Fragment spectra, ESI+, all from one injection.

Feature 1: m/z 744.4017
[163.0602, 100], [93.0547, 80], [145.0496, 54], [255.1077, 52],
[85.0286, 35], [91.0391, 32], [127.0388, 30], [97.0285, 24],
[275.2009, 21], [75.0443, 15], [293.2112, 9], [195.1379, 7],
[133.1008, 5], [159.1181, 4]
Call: By mass alone: 163.0602 C6H11O5+, 127.0388 C6H7O3+, 97.0285 C5H5O2+, 93.0547 C3H9O3+, 91.0391 C3H7O3+, 85.0286 C4H5O2+, 75.0443 C3H7O2+. Possible markers: 163.0602 (hexose oxonium). Retention time: 183 s.

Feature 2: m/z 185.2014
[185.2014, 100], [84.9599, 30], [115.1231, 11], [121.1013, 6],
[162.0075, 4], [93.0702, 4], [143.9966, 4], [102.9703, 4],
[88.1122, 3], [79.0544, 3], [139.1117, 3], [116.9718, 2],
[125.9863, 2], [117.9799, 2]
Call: By mass alone: 115.1231 C6H15N2+, 88.1122 C5H14N+. Retention time: 185 s.

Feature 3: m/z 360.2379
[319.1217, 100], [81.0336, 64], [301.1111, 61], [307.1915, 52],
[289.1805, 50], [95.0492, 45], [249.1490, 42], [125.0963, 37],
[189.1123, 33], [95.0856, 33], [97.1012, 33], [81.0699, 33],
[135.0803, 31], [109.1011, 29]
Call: Likely formula C18H30O6 ([M+NH4]+, ion C18H34NO6+). Estimated probability 0.96. Retention time: 205 s.

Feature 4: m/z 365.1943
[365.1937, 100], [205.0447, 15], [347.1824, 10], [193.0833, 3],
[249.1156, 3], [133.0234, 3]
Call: Ion formula probably C18H30NaO6+. Retention time: 169 s.

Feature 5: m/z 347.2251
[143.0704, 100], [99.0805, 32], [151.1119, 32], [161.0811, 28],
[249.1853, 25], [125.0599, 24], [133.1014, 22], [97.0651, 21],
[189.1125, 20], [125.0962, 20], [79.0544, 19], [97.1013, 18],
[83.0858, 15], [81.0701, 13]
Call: Ranked ion formulas (unconfirmed): C18H35O4S+ 0.57. The first would be C18H34O4S as [M+H]+. Under C18H35O4S+: peaks explained: 143.0704 C7H11O3+, 99.0805 C6H11O+. Retention time: 175 s.

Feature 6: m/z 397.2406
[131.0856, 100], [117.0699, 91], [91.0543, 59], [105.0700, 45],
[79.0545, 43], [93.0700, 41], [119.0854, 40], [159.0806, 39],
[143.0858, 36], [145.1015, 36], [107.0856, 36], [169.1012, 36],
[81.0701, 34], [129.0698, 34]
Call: By mass alone: 143.0858 C11H11+, 131.0856 C10H11+, 119.0854 C9H11+, 117.0699 C9H9+, 105.0700 C8H9+, 93.0700 C7H9+, 91.0543 C7H7+, 79.0545 C6H7+. Possible markers: 91.0543 (benzyl or tropylium). Ranked ion formulas (unconfirmed): C22H37O4S+ 0.83. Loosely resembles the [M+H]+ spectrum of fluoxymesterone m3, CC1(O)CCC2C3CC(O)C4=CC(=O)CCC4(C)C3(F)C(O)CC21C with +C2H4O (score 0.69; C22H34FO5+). Retention time: 202 s.

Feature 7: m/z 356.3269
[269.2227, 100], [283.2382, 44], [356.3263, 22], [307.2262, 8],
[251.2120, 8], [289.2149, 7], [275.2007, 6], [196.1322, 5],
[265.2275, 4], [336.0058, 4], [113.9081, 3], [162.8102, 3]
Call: Ranked ion formulas (unconfirmed): C20H42N3O2+ 0.11. Retention time: 244 s.

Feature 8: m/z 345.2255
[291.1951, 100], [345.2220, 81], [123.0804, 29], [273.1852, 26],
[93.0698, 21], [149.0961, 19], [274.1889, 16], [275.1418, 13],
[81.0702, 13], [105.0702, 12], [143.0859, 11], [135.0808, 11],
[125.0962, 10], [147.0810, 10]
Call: By mass alone: 149.0961 C10H13O+, 143.0859 C11H11+, 135.0808 C9H11O+, 125.0962 C8H13O+, 123.0804 C8H11O+, 105.0702 C8H9+, 93.0698 C7H9+, 81.0702 C6H9+. Retention time: 198 s.

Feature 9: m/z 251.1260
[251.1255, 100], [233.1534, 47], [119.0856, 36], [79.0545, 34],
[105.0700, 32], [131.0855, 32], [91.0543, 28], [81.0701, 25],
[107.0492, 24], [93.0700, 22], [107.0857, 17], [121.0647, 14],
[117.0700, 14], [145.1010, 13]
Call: Ion formula probably C12H20NaO4+. Another ion of the same compound would help confirm this. Estimated probability 0.89. Retention time: 174 s.

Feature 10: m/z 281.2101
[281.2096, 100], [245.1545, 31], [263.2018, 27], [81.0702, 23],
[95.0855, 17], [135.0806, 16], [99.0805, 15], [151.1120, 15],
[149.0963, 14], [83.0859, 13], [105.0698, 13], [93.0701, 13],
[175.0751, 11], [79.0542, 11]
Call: By mass alone: 151.1120 C10H15O+, 149.0963 C10H13O+, 135.0806 C9H11O+, 105.0698 C8H9+, 99.0805 C6H11O+, 95.0855 C7H11+, 83.0859 C6H11+, 81.0702 C6H9+. Retention time: 207 s.

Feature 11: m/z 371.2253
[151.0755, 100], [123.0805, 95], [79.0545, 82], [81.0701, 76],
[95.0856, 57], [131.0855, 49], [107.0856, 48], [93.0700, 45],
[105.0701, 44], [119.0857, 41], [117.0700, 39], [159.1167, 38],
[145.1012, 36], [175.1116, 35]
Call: By mass alone: 131.0855 C10H11+, 123.0805 C8H11O+, 107.0856 C8H11+, 105.0701 C8H9+, 95.0856 C7H11+, 93.0700 C7H9+, 81.0701 C6H9+, 79.0545 C6H7+. Ranked ion formulas (unconfirmed): C20H35O4S+ 0.54. The first would be C20H34O4S as [M+H]+. Retention time: 185 s.

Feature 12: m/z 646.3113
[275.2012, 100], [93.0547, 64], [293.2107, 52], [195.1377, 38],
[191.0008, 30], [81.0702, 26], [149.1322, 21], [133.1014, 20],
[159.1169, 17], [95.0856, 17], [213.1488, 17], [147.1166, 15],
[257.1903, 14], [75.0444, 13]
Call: By mass alone: 159.1169 C12H15+, 149.1322 C11H17+, 147.1166 C11H15+, 133.1014 C10H13+, 95.0856 C7H11+, 93.0547 C3H9O3+, 81.0702 C6H9+, 75.0444 C3H7O2+. Retention time: 182 s.

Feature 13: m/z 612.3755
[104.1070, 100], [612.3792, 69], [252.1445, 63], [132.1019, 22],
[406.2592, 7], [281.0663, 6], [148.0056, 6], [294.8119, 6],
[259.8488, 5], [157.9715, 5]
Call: Ranked ion formulas (unconfirmed): C32H54NO10+ 0.73. Under C32H54NO10+: fragments: 406.2592 C23H36NO5+, 252.1445 C10H22NO6+. Retention time: 199 s.

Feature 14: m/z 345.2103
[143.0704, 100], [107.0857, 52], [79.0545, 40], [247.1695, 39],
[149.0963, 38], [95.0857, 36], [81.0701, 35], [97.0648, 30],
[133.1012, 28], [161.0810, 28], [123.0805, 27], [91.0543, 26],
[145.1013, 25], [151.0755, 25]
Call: By mass alone: 161.0810 C7H13O4+, 143.0704 C7H11O3+, 133.1012 C10H13+, 107.0857 C8H11+, 97.0648 C6H9O+, 95.0857 C7H11+, 81.0701 C6H9+, 79.0545 C6H7+. Ranked ion formulas (unconfirmed): C18H33O4S+ 0.36. Retention time: 168 s.

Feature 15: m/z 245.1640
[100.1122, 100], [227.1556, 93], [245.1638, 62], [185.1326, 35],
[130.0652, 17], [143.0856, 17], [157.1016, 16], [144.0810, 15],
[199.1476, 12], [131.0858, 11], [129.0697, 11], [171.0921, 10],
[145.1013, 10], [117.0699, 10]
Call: Likely formula C15H20N2O ([M+H]+, ion C15H21N2O+). This scan alone may not settle the call. Estimated probability 0.90. Retention time: 183 s.
Chance of each structure for C15H20N2O [M+H]+: 1-(1H-indol-3-yl)-2-(3-methylbutylamino)ethanone, CC(C)CCNCC(=O)c1c[nH]c2ccccc12 0.40; 1-(1H-indol-3-yl)-2-(pentylamino)ethanone, CCCCCNCC(=O)c1c[nH]c2ccccc12 0.16; none of these 0.44

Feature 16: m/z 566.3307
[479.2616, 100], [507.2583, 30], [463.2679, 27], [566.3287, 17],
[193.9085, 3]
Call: Precursor loses C3H9N to 507.2583. Ranked ion formulas (unconfirmed): C34H48NO4S+ 0.30. Retention time: 234 s.

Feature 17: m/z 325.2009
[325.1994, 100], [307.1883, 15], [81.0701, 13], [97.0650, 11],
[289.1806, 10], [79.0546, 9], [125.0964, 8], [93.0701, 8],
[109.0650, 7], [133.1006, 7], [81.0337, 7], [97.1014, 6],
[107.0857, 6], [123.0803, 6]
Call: Precursor loses 2 H2O to 289.1806. The ion is C18H29O5+. Estimated probability 0.97. Retention time: 215 s.

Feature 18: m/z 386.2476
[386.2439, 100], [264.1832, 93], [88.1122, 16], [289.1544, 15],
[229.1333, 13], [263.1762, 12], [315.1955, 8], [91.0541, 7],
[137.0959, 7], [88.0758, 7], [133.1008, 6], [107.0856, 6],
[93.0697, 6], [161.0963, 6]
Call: By mass alone: 137.0959 C9H13O+, 133.1008 C10H13+, 107.0856 C8H11+, 93.0697 C7H9+, 91.0541 C7H7+, 88.1122 C5H14N+, 88.0758 C4H10NO+. Ranked ion formulas (unconfirmed): C19H36N3O3S+ 0.36. Retention time: 194 s.

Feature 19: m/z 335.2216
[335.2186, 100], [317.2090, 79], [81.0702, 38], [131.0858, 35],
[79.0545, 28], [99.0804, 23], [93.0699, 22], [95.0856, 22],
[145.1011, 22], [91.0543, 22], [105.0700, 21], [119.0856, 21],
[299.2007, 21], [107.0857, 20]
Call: Precursor loses 2 H2O to 299.2007. By mass alone: 145.1011 C11H13+, 131.0858 C10H11+, 99.0804 C6H11O+, 95.0856 C7H11+, 93.0699 C7H9+, 91.0543 C7H7+, 81.0702 C6H9+, 79.0545 C6H7+. Possible markers: 91.0543 (benzyl or tropylium). Retention time: 228 s.

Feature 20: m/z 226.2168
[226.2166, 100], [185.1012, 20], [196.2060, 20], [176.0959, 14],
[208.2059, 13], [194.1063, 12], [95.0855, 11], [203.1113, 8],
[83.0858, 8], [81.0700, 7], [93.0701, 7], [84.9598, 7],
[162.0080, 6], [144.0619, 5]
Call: Precursor loses H2O to 208.2059, CH2O to 196.2060. Ion formula probably C14H28NO+. This scan alone may not settle the call. Retention time: 227 s.

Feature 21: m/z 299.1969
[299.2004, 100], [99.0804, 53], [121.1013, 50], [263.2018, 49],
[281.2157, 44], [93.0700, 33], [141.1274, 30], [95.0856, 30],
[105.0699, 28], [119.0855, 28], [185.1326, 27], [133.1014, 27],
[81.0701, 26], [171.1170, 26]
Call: By mass alone: 141.1274 C9H17O+, 133.1014 C10H13+, 121.1013 C9H13+, 119.0855 C9H11+, 105.0699 C8H9+, 99.0804 C6H11O+, 95.0856 C7H11+, 93.0700 C7H9+. Retention time: 223 s.

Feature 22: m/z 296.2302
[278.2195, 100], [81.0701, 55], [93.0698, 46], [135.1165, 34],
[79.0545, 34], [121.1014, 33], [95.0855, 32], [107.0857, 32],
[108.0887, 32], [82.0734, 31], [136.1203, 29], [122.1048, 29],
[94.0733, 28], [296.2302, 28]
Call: Precursor loses H2O to 278.2195. The ion is C18H31O3+. The selected precursor is its M+1 isotope peak. Retention time: 234 s.

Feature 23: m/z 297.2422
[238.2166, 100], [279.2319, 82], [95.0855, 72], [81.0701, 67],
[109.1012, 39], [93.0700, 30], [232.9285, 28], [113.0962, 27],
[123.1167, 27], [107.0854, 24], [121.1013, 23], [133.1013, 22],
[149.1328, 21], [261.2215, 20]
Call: Precursor loses H2O to 279.2319, 2 H2O to 261.2215. The ion is C18H33O3+. Estimated probability 1.00. Retention time: 225 s.

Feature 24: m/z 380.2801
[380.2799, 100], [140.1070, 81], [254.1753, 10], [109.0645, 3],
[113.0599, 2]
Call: Fragment formulas: 254.1753 C14H24NO3+, 140.1070 C8H14NO+. Ion formula probably C22H38NO4+. Estimated probability 0.77. Retention time: 223 s.

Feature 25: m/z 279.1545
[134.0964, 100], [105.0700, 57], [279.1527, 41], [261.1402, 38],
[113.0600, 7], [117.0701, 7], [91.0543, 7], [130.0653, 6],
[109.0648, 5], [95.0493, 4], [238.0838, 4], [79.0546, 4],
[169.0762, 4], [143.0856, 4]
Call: By mass alone: 134.0964 C9H12N+, 130.0653 C9H8N+, 117.0701 C9H9+, 113.0600 C6H9O2+, 109.0648 C7H9O+, 105.0700 C8H9+, 91.0543 C7H7+. Retention time: 191 s.

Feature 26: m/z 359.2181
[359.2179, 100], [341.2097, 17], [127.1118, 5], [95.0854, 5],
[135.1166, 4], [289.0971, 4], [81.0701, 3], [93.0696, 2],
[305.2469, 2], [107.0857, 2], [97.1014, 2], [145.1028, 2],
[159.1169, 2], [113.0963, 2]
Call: Ion formula probably C20H32NaO4+. This scan alone may not settle the call. Estimated probability 0.69. Retention time: 240 s.

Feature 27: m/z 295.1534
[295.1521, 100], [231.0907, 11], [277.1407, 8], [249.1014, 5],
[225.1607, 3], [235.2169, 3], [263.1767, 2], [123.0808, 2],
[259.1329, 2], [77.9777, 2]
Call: Precursor loses 2 H2O to 259.1329. Ion formula probably C14H24NaO5+. This scan alone may not settle the call. Retention time: 177 s.

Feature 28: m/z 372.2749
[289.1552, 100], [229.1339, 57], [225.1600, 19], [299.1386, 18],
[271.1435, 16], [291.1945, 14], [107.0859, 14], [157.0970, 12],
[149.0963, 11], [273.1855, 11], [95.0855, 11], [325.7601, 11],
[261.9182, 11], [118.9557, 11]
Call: By mass alone: 157.0970 C7H13N2O2+, 149.0963 C10H13O+, 107.0859 C8H11+, 95.0855 C7H11+. Retention time: 203 s.

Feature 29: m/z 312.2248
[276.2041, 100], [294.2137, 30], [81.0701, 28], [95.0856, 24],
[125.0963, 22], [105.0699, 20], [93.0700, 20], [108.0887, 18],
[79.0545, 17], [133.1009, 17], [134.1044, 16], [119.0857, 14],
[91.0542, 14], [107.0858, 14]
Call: Precursor loses H2O to 294.2137, 2 H2O to 276.2041. The ion is C18H31O4+. The selected precursor is its M+1 isotope peak. Retention time: 210 s.

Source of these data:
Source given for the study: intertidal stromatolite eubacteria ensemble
Instrument: Q Exactive
Preparation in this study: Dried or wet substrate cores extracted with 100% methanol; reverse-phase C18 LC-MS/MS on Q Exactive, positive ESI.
Time: day 2
Setting: Middle of pool
Material: stromatolite substrate core
Core depth: bottom
Extract: methanol (100%)
Method: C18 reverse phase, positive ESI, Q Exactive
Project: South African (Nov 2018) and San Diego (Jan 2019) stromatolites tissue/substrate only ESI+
